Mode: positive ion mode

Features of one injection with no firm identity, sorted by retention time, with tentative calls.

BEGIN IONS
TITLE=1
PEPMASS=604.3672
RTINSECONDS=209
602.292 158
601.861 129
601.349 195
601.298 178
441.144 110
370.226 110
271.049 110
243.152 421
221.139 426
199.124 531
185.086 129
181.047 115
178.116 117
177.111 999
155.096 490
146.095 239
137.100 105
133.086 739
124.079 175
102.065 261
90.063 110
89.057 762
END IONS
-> Tentative composition C30H54NO11+. This scan alone may not settle the call. Much of the strong signal is not assigned to this ion.

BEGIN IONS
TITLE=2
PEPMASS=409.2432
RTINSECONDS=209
407.204 106
391.231 221 C19H35O8+ loss of H2O
259.152 48 C13H23O5+ loss of C6H14O4
216.131 85
215.128 999 C11H19O4+ loss of C8H18O5
197.118 66
END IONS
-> Tentative composition C19H37O9+. This scan alone may not settle the call.
Candidates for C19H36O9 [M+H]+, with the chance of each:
- C#CCOCCOCCOCCOCCOCCOCCOCCOCCO (0.24)
- not listed (0.76)

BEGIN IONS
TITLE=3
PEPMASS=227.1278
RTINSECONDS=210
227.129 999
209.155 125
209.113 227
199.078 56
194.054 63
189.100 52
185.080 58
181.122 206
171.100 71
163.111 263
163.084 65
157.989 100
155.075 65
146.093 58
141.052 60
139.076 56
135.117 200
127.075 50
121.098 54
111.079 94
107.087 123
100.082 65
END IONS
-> Precursor loses C3H6 to 185.080, CH2O2 to 181.122, CH2O2 + H2O to 163.111. Fragments with one fitting formula: 163.111 C11H15O+, 135.117 C10H15+, 127.075 C7H11O2+. No formula scored well. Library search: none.

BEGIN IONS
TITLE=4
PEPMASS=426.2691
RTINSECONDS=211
426.275 76
424.235 53
409.238 141
392.238 61
391.232 359 C19H35O8+ loss of H2O + NH3
347.206 45 C17H31O7+ loss of C2H9NO2
303.182 89
259.157 77
217.133 45
216.132 125
215.127 999 C11H19O4+
197.113 63
177.120 59
166.089 57
147.079 40 C10H11O+
133.087 43
124.080 84
93.069 41 C7H9+
90.060 43
END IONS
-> Likely formula C19H36O9 ([M+NH4]+, ion C19H40NO9+). This scan alone may not settle the call.
Candidates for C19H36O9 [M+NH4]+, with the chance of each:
- O=C(O)CCCCCCCC(=O)OCCOCCOCCOCCOCCO (in silico) (0.16)
- not listed (0.84)

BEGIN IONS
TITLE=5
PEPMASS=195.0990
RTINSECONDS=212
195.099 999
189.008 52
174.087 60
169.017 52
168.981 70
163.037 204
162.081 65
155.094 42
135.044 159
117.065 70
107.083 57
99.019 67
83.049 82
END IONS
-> Tentative composition C9H16NaO3+. This scan alone may not settle the call.

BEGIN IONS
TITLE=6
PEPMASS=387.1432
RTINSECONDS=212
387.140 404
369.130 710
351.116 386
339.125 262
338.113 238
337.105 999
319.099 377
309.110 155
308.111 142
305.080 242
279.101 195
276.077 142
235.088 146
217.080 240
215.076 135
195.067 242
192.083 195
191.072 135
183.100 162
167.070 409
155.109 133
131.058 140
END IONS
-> The ion is C21H23O7+.

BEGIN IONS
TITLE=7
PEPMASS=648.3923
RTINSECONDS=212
648.388 247 precursor
646.380 169
645.882 126
645.287 135
645.240 128
637.368 183
473.169 126
441.266 133
435.277 123
429.164 128
303.114 130
287.172 119
265.159 290
243.150 147
229.124 133
221.138 553 C10H21O5+
199.124 270
178.117 242
177.113 916 C11H15NO+•
133.086 999 C6H13O3+
90.061 178
89.059 631 C4H9O2+
END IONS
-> Tentative composition C32H58NO12+. This scan alone may not settle the call.

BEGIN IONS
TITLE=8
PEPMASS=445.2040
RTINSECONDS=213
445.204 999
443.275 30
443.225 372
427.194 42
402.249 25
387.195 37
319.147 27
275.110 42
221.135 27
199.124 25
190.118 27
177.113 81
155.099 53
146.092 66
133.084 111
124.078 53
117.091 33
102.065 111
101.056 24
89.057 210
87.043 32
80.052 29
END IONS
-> Fragments with one fitting formula: 146.092 C5H12N3O2+, 117.091 C6H13O2+. No formula scored well. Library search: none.

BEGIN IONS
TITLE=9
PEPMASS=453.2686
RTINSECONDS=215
451.265 495
451.193 69
436.262 71
435.258 397 C21H39O9+ loss of H2O
391.233 49 C19H35O8+ loss of C2H6O2
347.204 87
328.131 42
303.177 128
283.175 53
259.154 135 C13H23O5+ loss of C8H18O5
221.141 58
216.128 224
215.127 999 C11H19O4+
191.110 62
177.114 116
155.105 51 C9H15O2+
137.095 43 C9H13O+
135.078 47
133.085 182 C6H13O3+
89.056 155
END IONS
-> Likely formula C21H40O10 ([M+H]+, ion C21H41O10+). This scan alone may not settle the call.
Candidates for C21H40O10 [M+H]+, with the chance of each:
- O=C(O)CCCCCCCC(=O)OCCOCCOCCOCCOCCOCCO (in silico) (0.15)
- not listed (0.85)

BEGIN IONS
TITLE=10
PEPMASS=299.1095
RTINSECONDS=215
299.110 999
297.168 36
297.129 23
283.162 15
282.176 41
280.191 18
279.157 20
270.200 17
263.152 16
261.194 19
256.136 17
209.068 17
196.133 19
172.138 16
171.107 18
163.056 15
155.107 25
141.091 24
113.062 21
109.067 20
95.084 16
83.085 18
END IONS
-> Tentative composition C12H20NaO7+. This scan alone may not settle the call.

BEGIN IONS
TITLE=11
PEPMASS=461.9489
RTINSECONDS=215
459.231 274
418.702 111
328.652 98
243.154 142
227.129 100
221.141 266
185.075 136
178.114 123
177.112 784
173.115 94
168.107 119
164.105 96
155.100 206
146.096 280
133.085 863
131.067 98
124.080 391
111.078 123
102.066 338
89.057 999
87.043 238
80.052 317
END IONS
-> Fragments with one fitting formula: 146.096 C10H12N+, 102.066 C3H8N3O+. No formula scored well. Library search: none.

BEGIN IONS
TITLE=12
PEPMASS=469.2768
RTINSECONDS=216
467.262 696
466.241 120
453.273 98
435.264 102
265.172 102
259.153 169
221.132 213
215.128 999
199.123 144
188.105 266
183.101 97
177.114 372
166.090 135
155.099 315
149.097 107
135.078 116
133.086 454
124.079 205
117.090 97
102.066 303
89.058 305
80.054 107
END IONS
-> Fragments with one fitting formula: 133.086 C6H13O3+, 102.066 C3H8N3O+. No formula scored well. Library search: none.

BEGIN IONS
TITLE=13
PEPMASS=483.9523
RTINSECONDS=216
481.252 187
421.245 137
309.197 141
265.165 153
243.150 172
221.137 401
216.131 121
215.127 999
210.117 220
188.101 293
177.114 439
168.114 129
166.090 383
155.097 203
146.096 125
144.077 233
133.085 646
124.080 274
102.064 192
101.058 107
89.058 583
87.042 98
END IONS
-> Fragments with one fitting formula: 146.096 C10H12N+, 144.077 C5H10N3O2+. No formula scored well. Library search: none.

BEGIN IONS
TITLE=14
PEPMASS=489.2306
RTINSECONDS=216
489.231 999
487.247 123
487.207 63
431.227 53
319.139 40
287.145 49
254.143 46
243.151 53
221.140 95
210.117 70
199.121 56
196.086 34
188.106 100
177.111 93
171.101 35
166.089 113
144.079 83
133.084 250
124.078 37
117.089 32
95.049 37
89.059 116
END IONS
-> Fragments with one fitting formula: 171.101 C9H15O3+, 95.049 C6H7O+. No formula scored well. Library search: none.

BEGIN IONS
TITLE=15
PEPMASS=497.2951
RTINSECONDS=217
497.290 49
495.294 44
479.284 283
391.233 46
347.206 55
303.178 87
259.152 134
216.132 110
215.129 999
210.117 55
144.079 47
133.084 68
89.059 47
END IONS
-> Tentative composition C23H45O11+. This scan alone may not settle the call.
